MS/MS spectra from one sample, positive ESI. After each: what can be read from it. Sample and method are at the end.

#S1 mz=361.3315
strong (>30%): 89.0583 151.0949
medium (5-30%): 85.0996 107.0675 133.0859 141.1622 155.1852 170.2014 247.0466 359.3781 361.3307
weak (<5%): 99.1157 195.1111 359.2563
Composition C21H45O4+; not identified further. A better scan would help confirm this. Much of the strong signal is not assigned to this ion. Observed at 7.6 min.

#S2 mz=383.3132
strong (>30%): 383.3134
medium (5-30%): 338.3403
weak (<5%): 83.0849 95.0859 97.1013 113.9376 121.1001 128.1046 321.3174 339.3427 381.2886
Composition C21H44NaO4+; not identified further. Another ion of the same compound would help confirm this. Observed at 7.7 min.

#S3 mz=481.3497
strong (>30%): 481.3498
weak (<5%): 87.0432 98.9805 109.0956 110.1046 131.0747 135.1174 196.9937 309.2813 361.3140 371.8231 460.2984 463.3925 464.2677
Ion formula probably C26H50NaO6+. Another ion of the same compound would help confirm this. Observed at 7.7 min.

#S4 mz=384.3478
strong (>30%): 338.3424 [C22H44NO+ (CH2O2 lost)]
medium (5-30%): 123.1165 [C9H15+] 149.1339 153.1314 156.1428 170.1568 177.1642 [C13H21+] 184.1633 185.1944 321.3108 322.3167 339.3464 340.3440 382.4333
C23H46NO3+; most likely C23H45NO3 as [M+H]+. No structure assigned. Observed at 7.7 min.

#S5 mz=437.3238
strong (>30%): 98.9841 437.3213 [precursor]
medium (5-30%): 85.0979 109.1018 [C8H13+] 116.9939 137.1302 177.1102 211.2676 435.1852 435.3223
weak (<5%): 89.0595 134.0923 179.1883 309.1905
Ion formula probably C24H46NaO5+. Another ion of the same compound would help confirm this. Observed at 7.7 min.

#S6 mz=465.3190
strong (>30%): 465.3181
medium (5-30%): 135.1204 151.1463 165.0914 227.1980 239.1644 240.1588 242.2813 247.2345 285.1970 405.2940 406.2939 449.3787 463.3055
Ion formula probably C27H45O6+. A better scan would help confirm this. Observed at 7.7 min.

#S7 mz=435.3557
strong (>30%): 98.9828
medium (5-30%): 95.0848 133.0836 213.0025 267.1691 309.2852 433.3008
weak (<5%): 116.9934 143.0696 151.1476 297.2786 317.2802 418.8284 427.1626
Ion formula probably C24H48N2NaO3+. A better scan would help confirm this. Observed at 7.8 min.

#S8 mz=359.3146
strong (>30%): 267.2690 [C18H35O+ (C3H8O3 lost)] 341.3063 [C21H41O3+ (H2O lost)] 342.3059
medium (5-30%): 85.1009 [C6H13+] 95.0894 97.0979 109.1031 113.1311 123.1129 137.1292 150.9886 215.1751 268.2697 285.2787 [C18H37O2+ (C3H6O2 lost)]
Composition C21H43O4+; not identified further. A better scan would help confirm this. Observed at 7.8 min.

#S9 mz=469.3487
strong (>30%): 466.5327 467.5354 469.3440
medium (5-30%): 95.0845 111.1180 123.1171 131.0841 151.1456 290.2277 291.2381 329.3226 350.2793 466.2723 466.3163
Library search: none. Formula: undetermined. Small ions: 123.1171 C9H15+, 95.0845 C7H11+. Observed at 7.8 min.

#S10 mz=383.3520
strong (>30%): 109.0999 [C8H13+]
medium (5-30%): 83.0855 [C6H11+] 127.1121 [C8H15O+] 137.1311 239.2324 338.3391 365.3420 [C24H45O2+ (H2O lost)] 381.2194
weak (<5%): 95.0819 110.1023 125.1319 263.2731 339.3381 381.2953
C24H47O3+; most likely C24H46O3 as [M+H]+. No structure assigned. Observed at 7.8 min.

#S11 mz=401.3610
strong (>30%): 109.0999 [C8H13+] 127.1108 [C8H15O+]
medium (5-30%): 110.1030 116.0703 134.0801 239.2385 297.2805 365.3416 [C24H45O2+ (2 H2O lost)] 383.3162 383.3572 399.2712
weak (<5%): 128.1154 315.3048 [C23H39+ (CH10O4 lost)] 384.3452
Ion formula probably C24H49O4+. Another ion of the same compound would help confirm this. Observed at 7.8 min.

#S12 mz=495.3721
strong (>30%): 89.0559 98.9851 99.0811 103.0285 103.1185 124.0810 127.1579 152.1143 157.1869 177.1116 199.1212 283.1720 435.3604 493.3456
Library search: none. Formula: undetermined. Small ions: 99.0811 C6H11O+. Observed at 7.8 min.

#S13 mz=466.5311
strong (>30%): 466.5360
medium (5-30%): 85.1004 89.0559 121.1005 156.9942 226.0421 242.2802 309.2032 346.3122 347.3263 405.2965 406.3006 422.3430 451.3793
Ion formula probably C32H68N+. A better scan would help confirm this. Observed at 7.8 min.

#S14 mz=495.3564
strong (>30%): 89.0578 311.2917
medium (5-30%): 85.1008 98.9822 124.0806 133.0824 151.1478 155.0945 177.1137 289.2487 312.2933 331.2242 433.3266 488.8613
Ion formula probably C24H52N2O6P+. A better scan would help confirm this. Observed at 7.9 min.

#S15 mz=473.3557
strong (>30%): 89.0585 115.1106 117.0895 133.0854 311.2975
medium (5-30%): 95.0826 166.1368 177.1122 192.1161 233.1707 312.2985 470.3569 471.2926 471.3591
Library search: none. Formula: undetermined. Small ions: 89.0585 C4H9O2+. Possible markers: 89.0585 (polyethylene glycol unit). Observed at 7.9 min.

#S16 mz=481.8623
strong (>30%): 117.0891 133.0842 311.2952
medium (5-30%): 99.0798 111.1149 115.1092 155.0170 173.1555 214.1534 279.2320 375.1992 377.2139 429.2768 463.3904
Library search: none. Formula: undetermined. Observed at 7.9 min.

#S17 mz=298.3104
strong (>30%): 256.2643 [C16H34NO+ (C3H6 lost)] 298.3103 [precursor]
medium (5-30%): 257.2690
weak (<5%): 99.1186 125.1324 179.1763 181.1599 239.1608 254.2831
C19H40NO+; most likely C19H39NO as [M+H]+. No structure assigned. Observed at 7.9 min.

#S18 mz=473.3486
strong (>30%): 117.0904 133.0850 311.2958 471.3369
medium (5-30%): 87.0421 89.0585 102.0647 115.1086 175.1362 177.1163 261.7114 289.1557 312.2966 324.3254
Ion formula probably C26H49O7+. A better scan would help confirm this. Observed at 7.9 min.

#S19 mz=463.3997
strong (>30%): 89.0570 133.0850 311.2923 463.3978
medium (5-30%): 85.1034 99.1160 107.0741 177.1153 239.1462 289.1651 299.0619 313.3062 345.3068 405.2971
Ion formula probably C26H55O6+. Much of the strong signal is not assigned to this ion. Observed at 7.9 min.

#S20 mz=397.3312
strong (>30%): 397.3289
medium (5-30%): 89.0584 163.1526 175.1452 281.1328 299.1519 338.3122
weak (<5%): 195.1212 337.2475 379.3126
Ion formula probably C22H46NaO4+. Another ion of the same compound would help confirm this. Observed at 7.9 min.

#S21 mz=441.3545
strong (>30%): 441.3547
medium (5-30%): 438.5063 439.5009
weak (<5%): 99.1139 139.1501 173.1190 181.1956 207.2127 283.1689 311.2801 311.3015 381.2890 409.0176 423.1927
Ion formula probably C26H49O5+. A better scan would help confirm this. Observed at 8.0 min.

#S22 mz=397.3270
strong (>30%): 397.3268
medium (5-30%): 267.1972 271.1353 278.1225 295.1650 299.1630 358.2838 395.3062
Composition C22H46NaO4+; not identified further. Another ion of the same compound would help confirm this. Observed at 8.0 min.

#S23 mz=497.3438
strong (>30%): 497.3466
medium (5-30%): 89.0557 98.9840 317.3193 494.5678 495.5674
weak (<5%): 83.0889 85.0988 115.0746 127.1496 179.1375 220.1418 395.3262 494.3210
Ion formula probably C28H49O7+. A better scan would help confirm this. Observed at 8.0 min.

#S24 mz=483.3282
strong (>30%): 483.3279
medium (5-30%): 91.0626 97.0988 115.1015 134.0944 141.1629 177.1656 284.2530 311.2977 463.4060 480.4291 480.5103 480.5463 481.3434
Ion formula probably C25H48NaO7+. Another ion of the same compound would help confirm this. Observed at 8.0 min.

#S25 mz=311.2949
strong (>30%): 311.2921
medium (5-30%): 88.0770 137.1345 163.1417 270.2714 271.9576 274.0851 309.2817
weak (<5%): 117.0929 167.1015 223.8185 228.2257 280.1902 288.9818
Composition C20H39O2+; not identified further. A better scan would help confirm this. Observed at 8.0 min.

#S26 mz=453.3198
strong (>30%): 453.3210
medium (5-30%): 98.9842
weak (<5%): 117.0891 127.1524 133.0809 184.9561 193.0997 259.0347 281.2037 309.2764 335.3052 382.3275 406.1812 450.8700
Ion formula probably C26H45O6+. A better scan would help confirm this. Observed at 8.0 min.

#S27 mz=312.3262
strong (>30%): 312.3261 [precursor]
medium (5-30%): 88.0756 [C4H10NO+]
weak (<5%): 86.1036 128.1076 [C7H14NO+] 149.9354 223.0517 252.8577 268.1106 270.2766 305.7236 310.3051
Ion formula probably C20H42NO+. Observed at 8.0 min.
Chance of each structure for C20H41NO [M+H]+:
- 4-hexadecylmorpholine, CCCCCCCCCCCCCCCCN1CCOCC1, p=0.14
- none of these, p=0.86

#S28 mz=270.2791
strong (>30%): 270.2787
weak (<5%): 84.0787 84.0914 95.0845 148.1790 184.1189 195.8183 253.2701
Ion formula probably C17H36NO+. Observed at 8.1 min.

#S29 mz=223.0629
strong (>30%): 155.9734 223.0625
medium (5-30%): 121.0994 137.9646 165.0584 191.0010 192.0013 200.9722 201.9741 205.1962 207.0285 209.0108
Ion formula probably C9H19S3+. A better scan would help confirm this. Much of the strong signal is not assigned to this ion. Observed at 8.1 min.

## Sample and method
Source: Homo sapiens
Instrument: maXis
Study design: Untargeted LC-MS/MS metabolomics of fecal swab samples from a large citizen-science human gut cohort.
Material: feces
Extract: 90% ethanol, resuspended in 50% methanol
Clinical group: healthy
Study: AmericanGut3K dataset
Repository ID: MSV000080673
